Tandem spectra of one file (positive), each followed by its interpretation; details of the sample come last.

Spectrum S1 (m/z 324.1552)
119.0594/16 <C7H7N2+>,146.0691/21,151.1241/23,163.1239/16,184.0877/20 <C13H12O+•>,193.0978/18 <C10H13N2O2+>,205.0972/20 <C11H13N2O2+>,216.1103/20,228.1126/33 <C13H14N3O+ (C2H8O4 lost)>,232.1074/100 <C12H14N3O2+ (C3H8O3 lost)>,233.1104/16,242.1303/18,246.1220/29 <C13H16N3O2+ (C2H6O3 lost)>,252.1120/30 <C15H14N3O+ (H8O4 lost)>,270.1245/22 <C15H16N3O2+ (3 H2O lost)>,288.1347/20 <C15H18N3O3+ (2 H2O lost)>,306.1465/22,324.1529/15 <precursor>
Annotation?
C15H22N3O5+; most likely C15H21N3O5 as [M+H]+. No structure assigned. Eluted at 3.1 min.
Chance of each structure for C15H21N3O5 [M+H]+: O=C(O)CC(O)Cc1nc2ccc(N(CCO)CCO)cc2[nH]1 (in silico): 0.08 | O=C(O)CCC(O)c1nc2ccc(N(CCO)CCO)cc2[nH]1 (in silico): 0.04 | none of these: 0.88

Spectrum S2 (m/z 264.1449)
98.0618/13,108.0444/26 <C6H6NO+>,134.0950/8 <C9H12N+>,135.0562/41,135.0908/13 <C8H11N2+>,144.0791/13,148.0717/14,159.0925/8,162.0921/9,163.0492/100 <C8H7N2O2+>,177.0991/11,181.0598/15 <C6H7N5O2+•>,187.0857/10 <C11H11N2O+ (CH7N3O lost)>,204.1126/13 <C11H14N3O+ (CH4N2O lost)>,205.0966/81 <C11H13N2O2+ (CH5N3 lost)>,206.1006/16,221.1268/10,264.1435/12 <precursor>
Identity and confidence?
Best ion formula, uncertain: C12H18N5O2+. Eluted at 3.1 min.

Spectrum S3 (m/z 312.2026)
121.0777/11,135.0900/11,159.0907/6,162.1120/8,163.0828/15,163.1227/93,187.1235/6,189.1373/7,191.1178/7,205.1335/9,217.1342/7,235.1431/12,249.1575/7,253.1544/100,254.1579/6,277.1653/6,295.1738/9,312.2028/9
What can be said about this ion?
Formula candidates: C14H26N5O3+ 0.88. The first would be C14H25N5O3 as [M+H]+. Under C14H26N5O3+: assigned ions: 295.1738 C14H23N4O3+, 277.1653 C14H21N4O2+, 253.1544 C13H21N2O3+, 235.1431 C13H19N2O2+, 217.1342 C13H17N2O+, 205.1335 C12H17N2O+, 191.1178 C11H15N2O+, 189.1373 C12H17N2+, 187.1235 C12H15N2+, 163.1227 C10H15N2+, 163.0828 C4H11N4O3+, 162.1120 C7H16NO3+, 159.0907 C10H11N2+. Eluted at 3.1 min.

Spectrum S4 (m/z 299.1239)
136.0388/10 <C7H6NO2+>,148.0748/13 <C9H10NO+>,150.0911/14 <C9H12NO+>,160.0383/9 <C9H6NO2+>,160.0757/16 <C10H10NO+>,166.0853/18 <C9H12NO2+>,176.0696/15 <C10H10NO2+>,178.0862/52 <C10H12NO2+>,194.0805/100 <C10H12NO3+>,195.0839/11,203.0818/14 <C11H11N2O2+ (C2H8O4 lost)>,204.0658/13 <C11H10NO3+ (C2H9NO3 lost)>,218.0814/9 <C12H12NO3+ (CH7NO3 lost)>,221.0921/15 <C11H13N2O3+ (C2H6O3 lost)>,222.0757/50 <C11H12NO4+ (C2H7NO2 lost)>,236.0910/17 <C12H14NO4+ (CH5NO2 lost)>,246.0759/23 <C13H12NO4+ (2 H2O + NH3 lost)>,264.0864/23 <C13H14NO5+ (H2O + NH3 lost)>
What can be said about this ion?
Best ion formula, uncertain: C13H19N2O6+. Eluted at 3.2 min.

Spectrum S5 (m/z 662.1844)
97.0881/9,104.0158/11 <C3H6NOS+>,147.0481/10,162.0214/45 <C5H8NO3S+>,163.0383/56 <C9H7O3+>,164.0412/9,179.0487/100,192.0167/9,233.0615/29,245.0611/10,308.0927/69,308.1534/10 <C13H26NO5S+>,309.0927/12,311.0906/10,312.2051/9 <C19H26N3O+>,360.0892/11,365.1407/9,659.2813/9
Annotation?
C26H36N3O15S+; most likely C26H35N3O15S as [M+H]+. No structure assigned. This scan alone may not settle the call. Eluted at 3.2 min.

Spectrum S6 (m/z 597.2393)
178.0847/16,194.0792/18,196.0964/13 <C10H14NO3+>,221.0911/35 <C11H13N2O3+>,222.0759/92 <C11H12NO4+>,223.0751/6 <C15H11O2+>,236.0912/22 <C12H14NO4+>,237.0916/8,239.1021/100 <C11H15N2O4+>,240.1032/10,246.0751/39 <C13H12NO4+>,263.1024/12 <C13H15N2O4+>,264.0861/93 <C13H14NO5+>,265.0916/13,281.1140/8 <C13H17N2O5+>,282.0980/15 <C13H16NO6+>,299.1227/58 <C13H19N2O6+>,300.1258/11
What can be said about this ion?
Best ion formula, uncertain: C26H37N4O12+. Eluted at 3.2 min.

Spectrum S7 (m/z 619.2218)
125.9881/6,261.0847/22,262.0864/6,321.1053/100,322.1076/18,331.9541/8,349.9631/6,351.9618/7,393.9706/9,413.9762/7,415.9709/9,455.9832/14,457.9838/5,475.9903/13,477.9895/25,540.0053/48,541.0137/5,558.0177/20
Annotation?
Best ion formula, uncertain: C26H36N4NaO12+. This ion alone may not settle the call. Eluted at 3.2 min.

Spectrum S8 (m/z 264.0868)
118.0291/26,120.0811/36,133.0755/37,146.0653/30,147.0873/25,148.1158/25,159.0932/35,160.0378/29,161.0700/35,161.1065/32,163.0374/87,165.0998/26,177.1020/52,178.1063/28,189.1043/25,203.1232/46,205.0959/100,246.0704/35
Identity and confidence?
Neutral losses: C6H10O4 to 118.0291. By mass alone: 133.0755 C8H9N2+, 120.0811 C8H10N+. Eluted at 3.2 min.

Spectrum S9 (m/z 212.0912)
80.0491/9 <C5H6N+>,84.9594/8,86.0602/35 <C4H8NO+>,94.0474/10,98.0588/10 <C5H8NO+>,106.0310/11,120.0849/8,125.0401/8,127.0390/100 <C6H7O3+ (C4H7NO lost)>,127.1037/8,128.0404/17,138.0943/9,144.0782/9,145.0712/11,148.0744/15 <C9H10NO+ (CH2O2 + H2O lost)>,174.0866/8,178.1148/8,193.1397/9
Identity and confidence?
Best ion formula, uncertain: C10H14NO4+. Eluted at 3.2 min.

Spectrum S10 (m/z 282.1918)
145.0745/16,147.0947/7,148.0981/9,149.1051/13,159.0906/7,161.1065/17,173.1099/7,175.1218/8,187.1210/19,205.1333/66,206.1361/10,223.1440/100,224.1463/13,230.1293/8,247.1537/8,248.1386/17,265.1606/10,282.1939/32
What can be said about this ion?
By mass alone: 161.1065 C10H13N2+, 159.0906 C10H11N2+. Eluted at 3.3 min.

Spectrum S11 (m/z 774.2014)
141.0550/20 <C7H9O3+>,142.0567/17,144.0902/14,151.0388/13 <C8H7O3+>,162.0188/18,165.0186/79 <C8H5O4+>,166.0184/33 <C7H6N2OS+•>,179.0475/29,180.0875/17,233.0621/38,287.0569/13 <C12H15O6S+>,303.0547/41,306.0686/27 <C17H12N3OS+>,308.0903/100,309.0998/23,309.1716/17 <C14H29O5S+>,319.0242/15,431.1410/14
Which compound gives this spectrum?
C31H40N3O18S+; most likely C31H39N3O18S as [M+H]+. No structure assigned. This scan alone may not settle the call. Eluted at 3.3 min.

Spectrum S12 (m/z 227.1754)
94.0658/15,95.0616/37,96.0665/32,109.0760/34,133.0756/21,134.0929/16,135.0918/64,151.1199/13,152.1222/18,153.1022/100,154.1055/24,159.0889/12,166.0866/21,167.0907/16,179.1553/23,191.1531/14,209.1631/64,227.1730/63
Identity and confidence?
Formula candidates: C12H23N2O2+ 0.78. Under C12H23N2O2+: fragment formulas: 209.1631 C12H21N2O+, 191.1531 C12H19N2+, 153.1022 C8H13N2O+, 109.0760 C6H9N2+, 94.0658 C6H8N+. Neutral losses: 2 H2O to 191.1531. Eluted at 3.3 min.

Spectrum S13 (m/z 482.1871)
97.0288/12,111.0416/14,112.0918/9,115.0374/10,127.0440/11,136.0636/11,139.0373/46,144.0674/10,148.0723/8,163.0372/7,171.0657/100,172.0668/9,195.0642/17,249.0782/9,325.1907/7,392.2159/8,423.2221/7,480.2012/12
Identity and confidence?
Formula candidates: C24H33KN3O3S+ 0.57. The first would be C24H33N3O3S as [M+K]+. Under C24H33KN3O3S+: assigned ions: 392.2159 C24H30N3S+, 249.0782 C14H14KN2+, 148.0723 C4H10N3O3+, 97.0288 C5H5O2+. Eluted at 3.3 min.

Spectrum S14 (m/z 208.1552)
107.0609/12 <C6H7N2+>,108.0673/20 <C6H8N2+•>,121.0750/7 <C7H9N2+ (C3H9N3 lost)>,125.0707/7,133.0758/9 <C8H9N2+ (C2H9N3 lost)>,134.0845/4,149.1072/100 <C9H13N2+ (CH5N3 lost)>,150.1102/14,191.1184/7
Best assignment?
C10H18N5+; most likely C10H17N5 as [M+H]+. No structure assigned. Eluted at 3.3 min.

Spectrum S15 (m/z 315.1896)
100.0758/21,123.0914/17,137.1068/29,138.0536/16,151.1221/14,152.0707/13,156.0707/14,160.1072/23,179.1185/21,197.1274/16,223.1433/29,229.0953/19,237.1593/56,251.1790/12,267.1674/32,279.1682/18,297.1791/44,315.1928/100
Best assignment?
Neutral losses: H2O to 297.1791, 2 H2O to 279.1682. By mass alone: 152.0707 C8H10NO2+, 151.1221 C9H15N2+, 137.1068 C8H13N2+, 123.0914 C7H11N2+, 100.0758 C5H10NO+. Eluted at 3.3 min.

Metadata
Species: Solanum tuberosum
Acquired on: maXis Impact
Study design: Metabolites of potato tubers were profiled by C18 LC-MS/MS in positive mode. Six potato types with white, red or purple flesh were compared after six processing methods (raw, baked, fried, chipped, microwaved, steamed), with three replicates each.
Material: potato tuber
Flesh color: Purple
Method: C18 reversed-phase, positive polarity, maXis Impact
Strain: Purple Majesty
Treatment: Fries
Title: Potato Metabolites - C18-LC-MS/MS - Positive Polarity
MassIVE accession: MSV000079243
